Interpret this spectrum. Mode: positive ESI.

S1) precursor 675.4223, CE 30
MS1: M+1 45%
VERY STRONG (over 70%): 675.4222 [C40H60NaO7+ precursor]
WEAK (up to 10%): 57.0341 [C3H5O+] 59.0497 [C3H7O+] 61.0706 75.0429 75.0474 87.0441 [C4H7O2+] 89.0596 99.0804 [C6H11O+] 117.0910 [C6H13O2+] 223.0963 [C12H15O4+] 286.1714 [C22H22+•]
Annotation: Ion formula probably C40H60NaO7+. Another ion of the same compound would help confirm this. It comes off at 1032 s.

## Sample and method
Mass spectrometer: Thermo Scientific Q Exactive Plus
